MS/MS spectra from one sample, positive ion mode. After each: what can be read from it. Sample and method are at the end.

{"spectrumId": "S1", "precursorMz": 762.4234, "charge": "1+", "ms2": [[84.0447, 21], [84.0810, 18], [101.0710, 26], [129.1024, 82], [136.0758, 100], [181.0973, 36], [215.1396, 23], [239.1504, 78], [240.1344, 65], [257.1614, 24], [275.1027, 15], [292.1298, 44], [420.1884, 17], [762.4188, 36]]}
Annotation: By mass alone: 136.0758 C8H10NO+, 129.1024 C6H13N2O+, 101.0710 C4H9N2O+, 84.0810 C5H10N+, 84.0447 C4H6NO+. RT 36 s.

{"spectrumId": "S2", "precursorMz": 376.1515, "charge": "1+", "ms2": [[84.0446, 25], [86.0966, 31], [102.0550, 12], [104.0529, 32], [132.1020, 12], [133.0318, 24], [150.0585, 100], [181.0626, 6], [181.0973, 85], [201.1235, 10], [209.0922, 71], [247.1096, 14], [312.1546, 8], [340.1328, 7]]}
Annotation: Losses from the precursor: C5H7NO3 to 247.1096. By mass alone: 132.1020 C6H14NO2+, 102.0550 C4H8NO2+, 86.0966 C5H12N+, 84.0446 C4H6NO+. RT 47 s.

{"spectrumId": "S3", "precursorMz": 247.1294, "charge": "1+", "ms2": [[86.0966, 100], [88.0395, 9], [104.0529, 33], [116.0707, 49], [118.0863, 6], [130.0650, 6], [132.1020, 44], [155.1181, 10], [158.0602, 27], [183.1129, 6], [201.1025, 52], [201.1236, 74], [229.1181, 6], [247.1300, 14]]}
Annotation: C10H19N2O5+; most likely C10H18N2O5 as [M+H]+. No structure assigned. This scan alone may not settle the call. RT 57 s.
Peaks: m/z 86.0966 C5H12N+ | m/z 88.0395 C3H6NO2+ | m/z 116.0707 C5H10NO2+ | m/z 118.0863 C5H12NO2+ | m/z 130.0650 C9H8N+ | m/z 132.1020 C6H14NO2+ | m/z 155.1181 C8H15N2O+ | m/z 158.0602 C10H8NO+ | m/z 183.1129 C9H15N2O2+ | m/z 201.1236 C9H17N2O3+ | m/z 229.1181 C10H17N2O4+ | m/z 247.1300 precursor

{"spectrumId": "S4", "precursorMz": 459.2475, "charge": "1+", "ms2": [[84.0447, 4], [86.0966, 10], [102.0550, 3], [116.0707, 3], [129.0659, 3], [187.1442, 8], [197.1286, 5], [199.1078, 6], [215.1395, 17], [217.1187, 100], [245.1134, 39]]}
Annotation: By mass alone: 86.0966 C5H12N+. Ranked ion formulas (unconfirmed): C23H36N2NaO6+ (score 0.28, explains 100%). RT 89 s.

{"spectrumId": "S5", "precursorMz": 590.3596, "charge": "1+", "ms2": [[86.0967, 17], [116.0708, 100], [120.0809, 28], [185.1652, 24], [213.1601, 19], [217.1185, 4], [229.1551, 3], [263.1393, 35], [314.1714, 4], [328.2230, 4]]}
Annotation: By mass alone: 120.0809 C8H10N+, 116.0708 C5H10NO2+, 86.0967 C5H12N+. Ranked ion formulas (unconfirmed): C35H48N3O5+ (score 0.48, explains 100%). RT 107 s.

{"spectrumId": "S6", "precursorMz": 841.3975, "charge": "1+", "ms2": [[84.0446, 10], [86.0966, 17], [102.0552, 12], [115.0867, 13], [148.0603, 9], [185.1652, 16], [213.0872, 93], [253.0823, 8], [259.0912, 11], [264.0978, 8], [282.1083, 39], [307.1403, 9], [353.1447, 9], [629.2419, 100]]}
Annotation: By mass alone: 115.0867 C5H11N2O+, 102.0552 C4H8NO2+, 86.0966 C5H12N+, 84.0446 C4H6NO+. RT 108 s.

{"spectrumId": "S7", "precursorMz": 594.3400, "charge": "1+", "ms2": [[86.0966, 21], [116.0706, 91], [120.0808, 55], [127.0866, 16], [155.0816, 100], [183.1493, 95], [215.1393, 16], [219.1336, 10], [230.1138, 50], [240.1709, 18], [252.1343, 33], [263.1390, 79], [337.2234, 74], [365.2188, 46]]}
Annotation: By mass alone: 155.0816 C7H11N2O2+, 127.0866 C6H11N2O+, 120.0808 C8H10N+, 116.0706 C5H10NO2+, 86.0966 C5H12N+. Ranked ion formulas (unconfirmed): C30H48N3O9+ (score 0.21, explains 100%). RT 112 s.

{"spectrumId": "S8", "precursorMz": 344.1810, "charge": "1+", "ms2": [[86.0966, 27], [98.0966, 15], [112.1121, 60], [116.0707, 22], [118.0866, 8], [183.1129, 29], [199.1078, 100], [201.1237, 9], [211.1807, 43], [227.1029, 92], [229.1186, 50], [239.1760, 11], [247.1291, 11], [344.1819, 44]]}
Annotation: Ranked ion formulas (unconfirmed): C15H26N3O6+ (score 0.74, explains 100%). Top candidate: [M+H]+ of C15H25N3O6. Assuming C15H26N3O6+: assigned ions: 247.1291 C10H19N2O5+, 239.1760 C13H23N2O2+, 229.1186 C10H17N2O4+, 227.1029 C10H15N2O4+, 211.1807 C12H23N2O+, 201.1237 C9H17N2O3+, 199.1078 C9H15N2O3+, 183.1129 C9H15N2O2+, 118.0866 C5H12NO2+, 116.0707 C5H10NO2+, 112.1121 C7H14N+, 98.0966 C6H12N+, 86.0966 C5H12N+. RT 120 s.

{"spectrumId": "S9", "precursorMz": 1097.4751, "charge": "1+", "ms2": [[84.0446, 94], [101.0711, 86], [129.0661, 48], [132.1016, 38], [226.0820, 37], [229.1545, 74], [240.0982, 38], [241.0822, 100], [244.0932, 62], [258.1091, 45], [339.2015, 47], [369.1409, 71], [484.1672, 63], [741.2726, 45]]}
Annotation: By mass alone: 132.1016 C6H14NO2+, 129.0661 C5H9N2O2+, 101.0711 C4H9N2O+, 84.0446 C4H6NO+. RT 120 s.

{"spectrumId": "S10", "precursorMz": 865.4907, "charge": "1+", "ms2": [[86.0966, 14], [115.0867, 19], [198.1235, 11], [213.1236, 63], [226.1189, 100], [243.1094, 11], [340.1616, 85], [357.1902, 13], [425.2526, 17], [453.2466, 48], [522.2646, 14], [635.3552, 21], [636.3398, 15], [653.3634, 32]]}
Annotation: By mass alone: 115.0867 C5H11N2O+, 86.0966 C5H12N+. RT 131 s.

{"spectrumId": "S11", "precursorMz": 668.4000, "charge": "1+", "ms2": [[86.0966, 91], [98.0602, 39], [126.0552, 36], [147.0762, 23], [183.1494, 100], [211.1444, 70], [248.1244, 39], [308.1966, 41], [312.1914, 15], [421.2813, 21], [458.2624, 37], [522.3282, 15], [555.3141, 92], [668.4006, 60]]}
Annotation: Tentatively CCC(C)C(N)C(=O)N1CCCC1C(=O)N1CCCC1C(=O)NC(CC(C)C)C(=O)NC(C(=O)NC(CCC(N)=O)C(=O)O)C(C)O or a related isomer (C31H53N7O9, [M+H]+). RT 131 s.
Possible structures for C31H53N7O9 [M+H]+ (probability): 0.24 CCC(C)C(N)C(=O)N1CCCC1C(=O)N1CCCC1C(=O)NC(CC(C)C)C(=O)NC(C(=O)NC(CCC(N)=O)C(=O)O)C(C)O | 0.76 none of these
Peaks: m/z 86.0966 C5H12N+ | m/z 98.0602 C5H8NO+ | m/z 126.0552 C6H8NO2+ | m/z 147.0762 C5H11N2O3+ | m/z 183.1494 C10H19N2O+ | m/z 211.1444 C11H19N2O2+ | m/z 248.1244 C9H18N3O5+ | m/z 308.1966 C16H26N3O3+ | m/z 312.1914 C15H26N3O4+ | m/z 458.2624 C20H36N5O7+ | m/z 522.3282 C26H44N5O6+ | m/z 555.3141 C25H43N6O8+ | m/z 668.4006 precursor

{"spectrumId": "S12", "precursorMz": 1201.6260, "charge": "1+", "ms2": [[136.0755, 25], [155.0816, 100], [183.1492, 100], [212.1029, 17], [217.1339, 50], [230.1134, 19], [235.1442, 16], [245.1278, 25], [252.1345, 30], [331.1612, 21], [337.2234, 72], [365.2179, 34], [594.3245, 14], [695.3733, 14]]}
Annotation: C59H85N12O15+; most likely C59H84N12O15 as [M+H]+. No structure assigned. RT 175 s.
Peaks: m/z 136.0755 C8H10NO+ | m/z 155.0816 C7H11N2O2+ | m/z 183.1492 C10H19N2O+ | m/z 212.1029 C9H14N3O3+ | m/z 217.1339 C13H17N2O+ | m/z 230.1134 C9H16N3O4+ | m/z 235.1442 C13H19N2O2+ | m/z 245.1278 C14H17N2O2+ | m/z 252.1345 C12H18N3O3+

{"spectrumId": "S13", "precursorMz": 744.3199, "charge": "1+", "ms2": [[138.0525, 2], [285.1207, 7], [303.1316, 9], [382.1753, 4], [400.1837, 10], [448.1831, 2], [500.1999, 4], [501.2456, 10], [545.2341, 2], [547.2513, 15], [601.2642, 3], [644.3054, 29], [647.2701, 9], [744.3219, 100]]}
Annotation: C37H47N5NaO10+; most likely C37H47N5O10 as [M+Na]+. No structure assigned. RT 196 s.
Peaks: m/z 138.0525 C5H9NNaO2+ | m/z 303.1316 C14H20N2NaO4+ | m/z 644.3054 C33H43N5NaO7+ | m/z 744.3219 precursor

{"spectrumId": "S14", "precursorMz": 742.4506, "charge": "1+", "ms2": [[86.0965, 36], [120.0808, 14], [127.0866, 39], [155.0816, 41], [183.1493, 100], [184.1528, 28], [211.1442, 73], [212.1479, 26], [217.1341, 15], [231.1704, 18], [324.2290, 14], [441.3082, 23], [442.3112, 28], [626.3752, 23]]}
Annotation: Tentatively CCC(C)C(NC(=O)C(NC(=O)C1CCCN1C(=O)C(Cc1ccccc1)NC(=O)C1CCCN1C(=O)CN)C(C)CC)C(=O)NC(C(=O)O)C(C)C or a related isomer (C38H59N7O8, [M+H]+). RT 200 s.
Possible structures for C38H59N7O8 [M+H]+ (probability): 0.42 CCC(C)C(NC(=O)C(NC(=O)C1CCCN1C(=O)C(Cc1ccccc1)NC(=O)C1CCCN1C(=O)CN)C(C)CC)C(=O)NC(C(=O)O)C(C)C | 0.12 CCC(C)C(NC(=O)C1CCCN1C(=O)C(Cc1ccccc1)NC(=O)C1CCCN1C(=O)CN)C(=O)NC(CC(C)C)C(=O)NC(C(=O)O)C(C)C | 0.46 none of these
Peaks: m/z 86.0965 C5H12N+ | m/z 120.0808 C8H10N+ | m/z 127.0866 C6H11N2O+ | m/z 155.0816 C7H11N2O2+ | m/z 183.1493 C10H19N2O+ | m/z 211.1442 C11H19N2O2+ | m/z 217.1341 C13H17N2O+ | m/z 231.1704 C11H23N2O3+ | m/z 324.2290 C17H30N3O3+ | m/z 441.3082 C22H41N4O5+

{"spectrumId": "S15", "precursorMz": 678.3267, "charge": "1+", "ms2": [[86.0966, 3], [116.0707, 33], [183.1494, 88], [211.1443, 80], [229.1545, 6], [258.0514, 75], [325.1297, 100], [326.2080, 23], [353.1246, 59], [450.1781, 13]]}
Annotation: By mass alone: 116.0707 C5H10NO2+. RT 252 s.

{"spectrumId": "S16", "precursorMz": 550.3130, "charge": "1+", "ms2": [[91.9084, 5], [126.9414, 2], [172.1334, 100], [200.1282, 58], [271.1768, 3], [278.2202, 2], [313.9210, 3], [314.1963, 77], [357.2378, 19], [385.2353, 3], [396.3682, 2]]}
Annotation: C28H44N3O8+; most likely C28H43N3O8 as [M+H]+. No structure assigned. RT 286 s.
Peaks: m/z 172.1334 C9H18NO2+ | m/z 200.1282 C10H18NO3+ | m/z 314.1963 C16H28NO5+ | m/z 357.2378 C18H33N2O5+

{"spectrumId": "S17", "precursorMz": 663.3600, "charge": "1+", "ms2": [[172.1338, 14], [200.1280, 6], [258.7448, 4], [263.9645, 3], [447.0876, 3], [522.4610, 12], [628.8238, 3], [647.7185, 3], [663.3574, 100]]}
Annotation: Best ion formula, uncertain: C30H56NaO14+. This ion alone may not settle the call. RT 296 s.

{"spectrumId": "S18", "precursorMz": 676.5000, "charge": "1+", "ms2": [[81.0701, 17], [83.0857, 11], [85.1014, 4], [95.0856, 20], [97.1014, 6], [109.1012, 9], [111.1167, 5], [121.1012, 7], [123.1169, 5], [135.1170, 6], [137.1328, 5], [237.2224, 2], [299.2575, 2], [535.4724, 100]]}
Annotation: Ranked ion formulas (unconfirmed): C36H70NO10+ (score 0.68, explains 100%). Top candidate: [M+NH4]+ of C36H66O10. Assuming C36H70NO10+: assigned ions: 535.4724 C34H63O4+, 137.1328 C10H17+, 135.1170 C10H15+, 123.1169 C9H15+, 121.1012 C9H13+, 111.1167 C8H15+, 109.1012 C8H13+, 97.1014 C7H13+, 95.0856 C7H11+, 85.1014 C6H13+, 83.0857 C6H11+, 81.0701 C6H9+. RT 298 s.

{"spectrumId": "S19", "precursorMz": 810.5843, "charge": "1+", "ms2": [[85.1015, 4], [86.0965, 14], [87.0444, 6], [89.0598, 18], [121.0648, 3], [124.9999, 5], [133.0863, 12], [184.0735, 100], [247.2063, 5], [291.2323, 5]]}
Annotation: By mass alone: 133.0863 C6H13O3+, 89.0598 C4H9O2+, 87.0444 C4H7O2+, 86.0965 C5H12N+. RT 318 s.

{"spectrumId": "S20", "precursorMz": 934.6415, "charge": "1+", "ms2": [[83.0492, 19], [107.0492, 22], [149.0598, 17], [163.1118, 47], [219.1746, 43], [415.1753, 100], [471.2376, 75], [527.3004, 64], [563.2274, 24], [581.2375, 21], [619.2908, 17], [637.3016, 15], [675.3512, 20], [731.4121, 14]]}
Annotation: Likely CC(C)(C)c1cc(CCC(=O)OCC(CO)(COC(=O)CCc2cc(C(C)(C)C)c(O)c(C(C)(C)C)c2)COC(=O)CCc2cc(C(C)(C)C)c(O)c(C(C)(C)C)c2)cc(C(C)(C)C)c1O (C56H84O10, [M+NH4]+). RT 357 s.
Possible structures for C56H84O10 [M+NH4]+ (probability): 0.74 CC(C)(C)c1cc(CCC(=O)OCC(CO)(COC(=O)CCc2cc(C(C)(C)C)c(O)c(C(C)(C)C)c2)COC(=O)CCc2cc(C(C)(C)C)c(O)c(C(C)(C)C)c2)cc(C(C)(C)C)c1O | 0.26 none of these
Peaks: m/z 83.0492 C5H7O+ | m/z 107.0492 C7H7O+ hydroxybenzyl | m/z 149.0598 C9H9O2+ | m/z 163.1118 C11H15O+ | m/z 219.1746 C15H23O+ (piece *Cc1cc(C(C)(C)C)c(O)c(C(C)(C)C)c1) | m/z 415.1753 C23H27O7+ | m/z 471.2376 C27H35O7+ | m/z 527.3004 C31H43O7+ | m/z 581.2375 C32H37O10+ | m/z 637.3016 C36H45O10+

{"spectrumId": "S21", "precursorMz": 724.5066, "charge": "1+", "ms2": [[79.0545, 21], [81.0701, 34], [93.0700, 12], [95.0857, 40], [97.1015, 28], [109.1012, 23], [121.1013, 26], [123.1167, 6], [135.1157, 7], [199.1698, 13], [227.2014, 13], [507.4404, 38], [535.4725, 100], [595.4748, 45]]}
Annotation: By mass alone: 123.1167 C9H15+, 121.1013 C9H13+, 109.1012 C8H13+, 97.1015 C7H13+, 95.0857 C7H11+, 93.0700 C7H9+, 81.0701 C6H9+, 79.0545 C6H7+. RT 362 s.

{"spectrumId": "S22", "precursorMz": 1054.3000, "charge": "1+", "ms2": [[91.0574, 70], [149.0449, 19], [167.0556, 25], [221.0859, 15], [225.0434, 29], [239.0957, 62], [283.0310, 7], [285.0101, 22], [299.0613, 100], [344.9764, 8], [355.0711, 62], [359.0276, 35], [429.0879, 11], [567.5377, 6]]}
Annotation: Reads as siloxane background ion. RT 422 s.

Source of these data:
Sample origin: Bacillus cereus
Instrument: Q Exactive
Study design: Bacillus cereus AH187 wild type and mutant strains were grown on solid LB medium for 48 h. The design compares mutants with the wild type by untargeted mass spectrometry.
Preparation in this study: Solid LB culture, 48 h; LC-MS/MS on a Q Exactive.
Time: 48 h
Strain: AH187
Genotype: tasA mutant
Medium: LB agar
Dataset: Baccereus
